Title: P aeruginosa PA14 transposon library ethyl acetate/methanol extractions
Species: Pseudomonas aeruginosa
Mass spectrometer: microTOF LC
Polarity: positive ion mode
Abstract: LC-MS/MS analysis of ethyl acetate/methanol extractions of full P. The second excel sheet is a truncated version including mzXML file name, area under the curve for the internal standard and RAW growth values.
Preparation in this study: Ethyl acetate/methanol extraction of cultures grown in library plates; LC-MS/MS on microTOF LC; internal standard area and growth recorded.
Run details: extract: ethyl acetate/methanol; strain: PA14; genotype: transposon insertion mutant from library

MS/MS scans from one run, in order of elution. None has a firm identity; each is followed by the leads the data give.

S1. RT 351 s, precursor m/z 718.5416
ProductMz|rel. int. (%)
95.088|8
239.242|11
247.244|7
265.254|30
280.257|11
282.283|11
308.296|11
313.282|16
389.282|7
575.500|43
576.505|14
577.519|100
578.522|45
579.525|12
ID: Likely the lipid PE 34:1 (C39H76NO8P, [M+H]+).
Fragment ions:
  577.519 C37H69O4+
  308.296 C20H38NO+
  265.254 C18H33O+
  247.244 C18H31+

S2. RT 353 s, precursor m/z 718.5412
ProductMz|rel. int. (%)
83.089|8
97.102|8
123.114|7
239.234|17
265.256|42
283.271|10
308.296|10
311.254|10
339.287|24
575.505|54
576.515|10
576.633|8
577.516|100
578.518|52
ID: Likely the lipid PE 34:1 (C39H76NO8P, [M+H]+).
Fragment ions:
  577.516 C37H69O4+
  575.505 C37H67O4+
  339.287 C21H39O3+
  311.254 C19H35O3+
  308.296 C20H38NO+
  97.102 C7H13+

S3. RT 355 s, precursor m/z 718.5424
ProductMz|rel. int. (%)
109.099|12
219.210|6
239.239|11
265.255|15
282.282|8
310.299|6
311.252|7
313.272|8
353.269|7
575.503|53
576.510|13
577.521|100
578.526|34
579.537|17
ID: Tentative composition C39H77NO8P+. A better scan would help confirm this.
Fragment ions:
  579.537 C37H71O4+
  577.521 C37H69O4+
  576.510 C33H71NO4P+
  575.503 C37H67O4+
  353.269 C21H37O4+
  313.272 C19H37O3+
  282.282 C18H36NO+
  265.255 C18H33O+
  239.239 C16H31O+
  219.210 C16H27+

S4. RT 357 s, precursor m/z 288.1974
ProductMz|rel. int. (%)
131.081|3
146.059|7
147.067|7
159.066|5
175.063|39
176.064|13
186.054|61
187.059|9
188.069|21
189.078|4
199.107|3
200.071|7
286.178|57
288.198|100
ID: The ion is C18H26NO2+.

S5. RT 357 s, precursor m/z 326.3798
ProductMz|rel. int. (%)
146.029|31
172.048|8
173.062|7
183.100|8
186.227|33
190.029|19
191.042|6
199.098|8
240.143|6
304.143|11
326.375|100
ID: Tentative composition C22H48N+.

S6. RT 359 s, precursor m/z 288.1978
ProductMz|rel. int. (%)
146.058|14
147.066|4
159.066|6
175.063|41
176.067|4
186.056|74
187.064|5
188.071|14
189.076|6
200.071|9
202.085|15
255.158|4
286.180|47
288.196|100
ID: The ion is C18H26NO2+.

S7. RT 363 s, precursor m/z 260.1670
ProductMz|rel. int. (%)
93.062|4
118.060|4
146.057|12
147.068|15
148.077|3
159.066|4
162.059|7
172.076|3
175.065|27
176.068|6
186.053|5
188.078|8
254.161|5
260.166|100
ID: Tentatively 2-heptyl-3-hydroxy-4(1H)-Quinolone, CCCCCCCc1nc2ccccc2c(O)c1O (C16H21NO2, [M+H]+).

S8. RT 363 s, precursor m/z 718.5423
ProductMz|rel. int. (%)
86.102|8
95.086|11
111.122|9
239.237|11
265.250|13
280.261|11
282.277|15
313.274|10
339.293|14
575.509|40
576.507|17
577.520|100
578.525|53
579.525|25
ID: Likely the lipid PE 34:1 (C39H76NO8P, [M+H]+).
Fragment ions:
  578.525 C33H73NO4P+
  577.520 C37H69O4+
  576.507 C33H71NO4P+
  575.509 C37H67O4+
  313.274 C19H37O3+
  282.277 C18H36NO+
  280.261 C18H34NO+
  265.250 C18H33O+
  239.237 C16H31O+
  95.086 C7H11+

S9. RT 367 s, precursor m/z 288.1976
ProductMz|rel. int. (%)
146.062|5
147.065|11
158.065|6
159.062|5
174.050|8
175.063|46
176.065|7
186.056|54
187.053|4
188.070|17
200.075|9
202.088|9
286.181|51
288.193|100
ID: Reads as calcium adduct ion (CaC17H30N+).

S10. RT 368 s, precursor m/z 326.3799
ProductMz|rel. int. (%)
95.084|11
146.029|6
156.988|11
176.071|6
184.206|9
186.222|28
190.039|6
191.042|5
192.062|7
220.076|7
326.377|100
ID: [M]+ of C22H48N; a weak lead is Didecyl-dimethylammonium, CCCCCCCCCC[N+](C)(C)CCCCCCCCCC or something close to it.

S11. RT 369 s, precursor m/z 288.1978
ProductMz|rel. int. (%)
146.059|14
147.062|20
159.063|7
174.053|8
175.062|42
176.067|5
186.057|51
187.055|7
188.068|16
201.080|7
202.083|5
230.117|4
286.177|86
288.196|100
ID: The ion is C18H26NO2+.

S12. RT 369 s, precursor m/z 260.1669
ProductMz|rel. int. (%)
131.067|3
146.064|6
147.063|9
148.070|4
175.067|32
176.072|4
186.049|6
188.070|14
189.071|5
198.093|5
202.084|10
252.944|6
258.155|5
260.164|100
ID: Tentative composition C16H22NO2+.

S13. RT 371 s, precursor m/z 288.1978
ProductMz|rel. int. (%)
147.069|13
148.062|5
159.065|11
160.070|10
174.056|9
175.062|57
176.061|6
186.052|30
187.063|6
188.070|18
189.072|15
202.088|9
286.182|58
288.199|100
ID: Reads as calcium adduct ion (CaC17H30N+).

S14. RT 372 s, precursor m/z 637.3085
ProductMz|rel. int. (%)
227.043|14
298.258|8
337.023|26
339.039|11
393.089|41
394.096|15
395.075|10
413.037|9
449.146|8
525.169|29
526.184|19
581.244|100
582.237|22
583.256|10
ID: Tentative composition C23H46N6NaO13+. A better scan would help confirm this.
Fragment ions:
  581.244 C19H38N6NaO13+

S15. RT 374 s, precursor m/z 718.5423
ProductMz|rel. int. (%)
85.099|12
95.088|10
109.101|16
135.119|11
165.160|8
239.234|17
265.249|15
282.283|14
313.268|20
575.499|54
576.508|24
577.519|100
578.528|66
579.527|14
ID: Likely the lipid PE 34:1 (C39H76NO8P, [M+H]+).
Fragment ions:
  578.528 C33H73NO4P+
  577.519 C37H69O4+
  576.508 C33H71NO4P+
  239.234 C16H31O+
  109.101 C8H13+
